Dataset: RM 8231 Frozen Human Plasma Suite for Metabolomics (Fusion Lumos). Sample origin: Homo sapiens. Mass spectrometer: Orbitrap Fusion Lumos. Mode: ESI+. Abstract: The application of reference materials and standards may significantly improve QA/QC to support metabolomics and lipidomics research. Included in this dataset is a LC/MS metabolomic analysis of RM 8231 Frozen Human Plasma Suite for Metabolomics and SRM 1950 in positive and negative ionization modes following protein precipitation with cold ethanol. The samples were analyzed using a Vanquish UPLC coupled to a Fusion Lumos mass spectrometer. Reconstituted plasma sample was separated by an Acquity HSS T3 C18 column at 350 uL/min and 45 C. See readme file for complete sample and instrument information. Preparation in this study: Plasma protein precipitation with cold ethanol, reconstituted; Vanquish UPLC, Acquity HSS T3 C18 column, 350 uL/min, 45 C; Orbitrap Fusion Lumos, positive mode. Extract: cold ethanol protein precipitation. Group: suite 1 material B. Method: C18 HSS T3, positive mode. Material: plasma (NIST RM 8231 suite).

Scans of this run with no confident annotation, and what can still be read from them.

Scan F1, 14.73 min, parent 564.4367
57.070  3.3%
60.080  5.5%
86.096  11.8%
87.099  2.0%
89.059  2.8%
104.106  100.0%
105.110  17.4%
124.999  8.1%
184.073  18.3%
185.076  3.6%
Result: Likely formula C30H62NO6P ([M+H]+, ion C30H63NO6P+). Likely class: Glycerophospholipids.
Annotated peaks: 60.080 C3H10N+ | 86.096 C5H12N+ | 104.106 C5H14NO+ | 124.999 C2H6O4P+ | 184.073 C5H15NO4P+

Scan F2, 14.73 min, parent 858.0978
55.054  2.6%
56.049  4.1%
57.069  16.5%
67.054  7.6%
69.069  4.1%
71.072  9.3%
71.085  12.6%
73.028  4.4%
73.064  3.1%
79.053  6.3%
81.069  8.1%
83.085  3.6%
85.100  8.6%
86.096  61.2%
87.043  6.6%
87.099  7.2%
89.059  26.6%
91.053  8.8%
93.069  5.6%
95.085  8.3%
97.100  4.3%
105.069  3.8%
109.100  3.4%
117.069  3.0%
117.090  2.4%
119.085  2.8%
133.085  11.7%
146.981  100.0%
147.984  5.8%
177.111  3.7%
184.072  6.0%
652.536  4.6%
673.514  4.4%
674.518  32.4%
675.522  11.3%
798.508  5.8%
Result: Fragments with one fitting formula: 133.085 C6H13O3+, 95.085 C7H11+, 93.069 C7H9+, 91.053 C7H7+, 89.059 C4H9O2+, 87.043 C4H7O2+, 86.096 C5H12N+, 85.100 C6H13+, 81.069 C6H9+, 79.053 C6H7+, 71.085 C5H11+, 67.054 C5H7+, 57.069 C4H9+.

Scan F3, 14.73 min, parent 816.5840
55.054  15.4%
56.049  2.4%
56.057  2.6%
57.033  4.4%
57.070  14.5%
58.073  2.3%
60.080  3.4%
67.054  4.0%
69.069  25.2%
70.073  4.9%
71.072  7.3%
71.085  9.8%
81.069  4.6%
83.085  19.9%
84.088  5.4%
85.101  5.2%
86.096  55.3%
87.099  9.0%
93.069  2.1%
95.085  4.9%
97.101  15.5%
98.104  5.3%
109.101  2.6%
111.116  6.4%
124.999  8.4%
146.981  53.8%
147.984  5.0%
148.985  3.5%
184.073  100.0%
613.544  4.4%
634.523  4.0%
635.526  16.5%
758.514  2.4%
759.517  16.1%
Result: Fragments with one fitting formula: 111.116 C8H15+, 97.101 C7H13+, 86.096 C5H12N+, 85.101 C6H13+, 83.085 C6H11+, 71.085 C5H11+, 69.069 C5H9+, 57.070 C4H9+, 55.054 C4H7+.

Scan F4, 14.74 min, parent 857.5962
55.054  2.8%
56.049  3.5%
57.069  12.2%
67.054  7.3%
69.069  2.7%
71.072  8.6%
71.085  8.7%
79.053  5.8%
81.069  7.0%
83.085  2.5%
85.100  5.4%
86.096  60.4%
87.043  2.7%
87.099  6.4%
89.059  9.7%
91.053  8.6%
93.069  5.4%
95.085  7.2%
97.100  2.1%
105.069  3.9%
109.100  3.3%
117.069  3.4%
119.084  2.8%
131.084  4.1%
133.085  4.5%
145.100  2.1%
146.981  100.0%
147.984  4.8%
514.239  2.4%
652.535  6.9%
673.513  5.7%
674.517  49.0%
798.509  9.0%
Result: Fragments with one fitting formula: 95.085 C7H11+, 93.069 C7H9+, 91.053 C7H7+, 89.059 C4H9O2+, 86.096 C5H12N+, 85.100 C6H13+, 81.069 C6H9+, 79.053 C6H7+, 71.085 C5H11+, 67.054 C5H7+, 57.069 C4H9+.

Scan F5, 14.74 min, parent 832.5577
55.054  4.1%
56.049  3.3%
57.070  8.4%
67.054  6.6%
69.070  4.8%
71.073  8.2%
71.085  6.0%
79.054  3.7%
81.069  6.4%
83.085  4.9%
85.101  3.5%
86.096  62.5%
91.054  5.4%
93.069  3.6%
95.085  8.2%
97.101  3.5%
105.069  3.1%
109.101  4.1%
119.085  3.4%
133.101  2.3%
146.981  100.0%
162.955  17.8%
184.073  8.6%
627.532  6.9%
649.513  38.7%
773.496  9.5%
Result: Fragments with one fitting formula: 95.085 C7H11+, 91.054 C7H7+, 86.096 C5H12N+, 81.069 C6H9+, 71.085 C5H11+, 67.054 C5H7+, 57.070 C4H9+.

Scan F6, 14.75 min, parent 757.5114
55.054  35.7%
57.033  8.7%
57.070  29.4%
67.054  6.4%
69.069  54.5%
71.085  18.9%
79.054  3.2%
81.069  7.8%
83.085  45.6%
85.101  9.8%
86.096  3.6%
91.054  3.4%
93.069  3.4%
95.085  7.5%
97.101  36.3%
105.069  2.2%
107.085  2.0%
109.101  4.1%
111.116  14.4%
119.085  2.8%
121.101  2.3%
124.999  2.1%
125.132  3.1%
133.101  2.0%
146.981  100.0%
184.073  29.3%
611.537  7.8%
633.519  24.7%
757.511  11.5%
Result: Ion formula probably C43H75NaO7P+. Another ion of the same compound would help confirm this.
Annotated peaks: 55.054 C4H7+ | 57.033 C3H5O+ | 57.070 C4H9+ | 67.054 C5H7+ | 69.069 C5H9+ | 71.085 C5H11+ | 81.069 C6H9+ | 83.085 C6H11+ | 85.101 C6H13+ | 95.085 C7H11+ | 97.101 C7H13+ | 109.101 C8H13+ | 111.116 C8H15+ | 146.981 C2H5NaO4P+ | 184.073 C9H12O4+• | 611.537 C41H71O3+ | 633.519 C41H70NaO3+ | 757.511 precursor

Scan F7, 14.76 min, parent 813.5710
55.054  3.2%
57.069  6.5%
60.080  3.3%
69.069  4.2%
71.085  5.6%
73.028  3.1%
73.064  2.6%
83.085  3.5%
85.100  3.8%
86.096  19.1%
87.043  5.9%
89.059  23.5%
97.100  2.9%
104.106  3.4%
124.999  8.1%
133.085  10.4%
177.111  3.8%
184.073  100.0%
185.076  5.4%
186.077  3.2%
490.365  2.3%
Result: Ion formula probably C42H83N2NaO9P+. Another ion of the same compound would help confirm this.
Annotated peaks: 57.069 C4H9+ | 69.069 C5H9+ | 71.085 C5H11+ | 86.096 C5H12N+ | 87.043 C4H7O2+

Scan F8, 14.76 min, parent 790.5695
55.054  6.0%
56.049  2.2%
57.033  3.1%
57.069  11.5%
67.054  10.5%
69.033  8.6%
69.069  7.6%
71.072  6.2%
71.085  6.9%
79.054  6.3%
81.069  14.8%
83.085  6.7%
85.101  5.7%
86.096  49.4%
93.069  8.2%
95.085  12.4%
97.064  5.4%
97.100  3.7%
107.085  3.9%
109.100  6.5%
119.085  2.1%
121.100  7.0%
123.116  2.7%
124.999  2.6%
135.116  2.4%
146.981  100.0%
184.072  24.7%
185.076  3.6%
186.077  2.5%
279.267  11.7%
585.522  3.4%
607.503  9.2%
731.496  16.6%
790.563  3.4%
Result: Tentatively the lipid PC O-36:4 (C44H82NO7P, [M+Na]+).
Annotated peaks: 55.054 C4H7+ | 57.069 C4H9+ | 67.054 C5H7+ | 69.033 C4H5O+ | 69.069 C5H9+ | 71.085 C5H11+ | 79.054 C6H7+ | 81.069 C6H9+ | 83.085 C6H11+ | 85.101 C6H13+ | 86.096 C5H12N+ | 93.069 C7H9+ | 95.085 C7H11+ | 97.064 C6H9O+ | 109.100 C8H13+ | 121.100 C9H13+ | 146.981 C2H5NaO4P+ | 279.267 C19H35O+ | 731.496 C41H73NaO7P+ | 790.563 precursor

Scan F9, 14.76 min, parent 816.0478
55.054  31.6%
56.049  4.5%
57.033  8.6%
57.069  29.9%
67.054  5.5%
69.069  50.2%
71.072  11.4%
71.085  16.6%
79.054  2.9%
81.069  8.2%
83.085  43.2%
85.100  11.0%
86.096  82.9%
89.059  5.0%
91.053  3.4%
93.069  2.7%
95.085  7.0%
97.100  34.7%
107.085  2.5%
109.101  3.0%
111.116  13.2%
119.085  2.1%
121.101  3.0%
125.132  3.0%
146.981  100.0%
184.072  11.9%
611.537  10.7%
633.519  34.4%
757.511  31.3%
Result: Fragments with one fitting formula: 111.116 C8H15+, 97.100 C7H13+, 95.085 C7H11+, 89.059 C4H9O2+, 86.096 C5H12N+, 85.100 C6H13+, 83.085 C6H11+, 81.069 C6H9+, 71.085 C5H11+, 69.069 C5H9+, 67.054 C5H7+, 57.069 C4H9+, 57.033 C3H5O+, 55.054 C4H7+.

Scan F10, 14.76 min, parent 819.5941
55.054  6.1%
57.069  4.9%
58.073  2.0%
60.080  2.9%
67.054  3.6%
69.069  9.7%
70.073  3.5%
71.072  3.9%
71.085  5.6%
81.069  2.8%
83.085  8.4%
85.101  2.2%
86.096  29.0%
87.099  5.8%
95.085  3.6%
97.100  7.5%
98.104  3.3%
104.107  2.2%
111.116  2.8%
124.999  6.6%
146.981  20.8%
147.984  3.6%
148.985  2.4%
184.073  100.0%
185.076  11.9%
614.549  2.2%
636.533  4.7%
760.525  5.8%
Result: Fragments with one fitting formula: 97.100 C7H13+, 86.096 C5H12N+, 83.085 C6H11+, 71.085 C5H11+, 69.069 C5H9+, 55.054 C4H7+.

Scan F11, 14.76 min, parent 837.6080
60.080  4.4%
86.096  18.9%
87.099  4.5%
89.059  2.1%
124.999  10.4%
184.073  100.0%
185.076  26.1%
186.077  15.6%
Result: Ion formula probably C47H86N2O8P+.
Annotated peaks: 60.080 C3H10N+ | 86.096 C5H12N+ | 124.999 C2H6O4P+ | 184.073 C5H15NO4P+

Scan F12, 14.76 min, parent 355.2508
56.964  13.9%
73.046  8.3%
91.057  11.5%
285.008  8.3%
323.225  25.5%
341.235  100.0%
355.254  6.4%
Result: Formula candidates: C18H35N4OS+ 0.33.

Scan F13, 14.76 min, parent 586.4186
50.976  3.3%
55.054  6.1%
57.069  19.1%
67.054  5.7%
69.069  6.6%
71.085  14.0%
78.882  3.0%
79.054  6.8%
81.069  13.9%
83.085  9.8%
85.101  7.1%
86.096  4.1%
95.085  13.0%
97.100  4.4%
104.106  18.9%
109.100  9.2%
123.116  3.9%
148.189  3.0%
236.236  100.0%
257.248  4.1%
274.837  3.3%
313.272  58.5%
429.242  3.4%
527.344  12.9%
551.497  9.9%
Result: Tentatively the lipid LPC O-22:1 (C30H62NO6P, [M+Na]+). A better scan would help confirm this.
Annotated peaks: 55.054 C4H7+ | 57.069 C4H9+ | 67.054 C5H7+ | 69.069 C5H9+ | 71.085 C5H11+ | 79.054 C6H7+ | 81.069 C6H9+ | 83.085 C6H11+ | 85.101 C6H13+ | 86.096 C5H12N+ | 95.085 C7H11+ | 97.100 C7H13+ | 104.106 C5H14NO+ | 109.100 C8H13+ | 236.236 C16H30N+ | 313.272 C19H37O3+ | 527.344 C27H53NaO6P+

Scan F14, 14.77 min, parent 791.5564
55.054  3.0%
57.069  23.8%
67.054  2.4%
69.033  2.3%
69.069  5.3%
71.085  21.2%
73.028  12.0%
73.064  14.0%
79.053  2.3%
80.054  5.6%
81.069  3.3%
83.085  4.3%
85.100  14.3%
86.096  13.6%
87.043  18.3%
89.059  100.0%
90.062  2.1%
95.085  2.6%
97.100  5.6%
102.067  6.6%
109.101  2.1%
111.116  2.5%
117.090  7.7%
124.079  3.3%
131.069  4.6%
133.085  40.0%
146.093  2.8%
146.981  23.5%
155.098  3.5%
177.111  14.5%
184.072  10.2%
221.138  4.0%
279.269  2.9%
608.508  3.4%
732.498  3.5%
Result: Fragments with one fitting formula: 133.085 C6H13O3+, 117.090 C6H13O2+, 97.100 C7H13+, 89.059 C4H9O2+, 87.043 C4H7O2+, 86.096 C5H12N+, 85.100 C6H13+, 73.064 C4H9O+, 73.028 C3H5O2+, 71.085 C5H11+, 69.069 C5H9+, 57.069 C4H9+.

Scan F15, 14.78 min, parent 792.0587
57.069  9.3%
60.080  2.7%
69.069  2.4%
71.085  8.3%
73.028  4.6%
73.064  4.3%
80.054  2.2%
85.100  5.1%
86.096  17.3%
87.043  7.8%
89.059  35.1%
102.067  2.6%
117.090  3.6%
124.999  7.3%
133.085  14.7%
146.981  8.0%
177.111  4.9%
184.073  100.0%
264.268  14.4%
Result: Fragments with one fitting formula: 133.085 C6H13O3+, 89.059 C4H9O2+, 87.043 C4H7O2+, 86.096 C5H12N+, 85.100 C6H13+, 71.085 C5H11+, 57.069 C4H9+.

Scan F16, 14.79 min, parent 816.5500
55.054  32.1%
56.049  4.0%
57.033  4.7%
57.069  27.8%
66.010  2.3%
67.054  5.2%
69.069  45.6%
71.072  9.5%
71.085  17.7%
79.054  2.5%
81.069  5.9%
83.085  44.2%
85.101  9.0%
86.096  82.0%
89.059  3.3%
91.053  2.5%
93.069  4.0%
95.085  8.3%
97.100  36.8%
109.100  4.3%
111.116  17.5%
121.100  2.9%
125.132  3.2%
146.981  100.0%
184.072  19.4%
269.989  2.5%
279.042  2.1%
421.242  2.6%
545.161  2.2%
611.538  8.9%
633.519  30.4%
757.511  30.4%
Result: Ion formula probably C45H80NNaO8P+.
Annotated peaks: 55.054 C4H7+ | 56.049 C3H6N+ | 57.033 C3H5O+ | 57.069 C4H9+ | 67.054 C5H7+ | 69.069 C5H9+ | 71.085 C5H11+ | 81.069 C6H9+ | 83.085 C6H11+ | 85.101 C6H13+ | 86.096 C5H12N+ | 95.085 C7H11+ | 97.100 C7H13+ | 109.100 C8H13+ | 111.116 C8H15+ | 146.981 C2H5NaO4P+
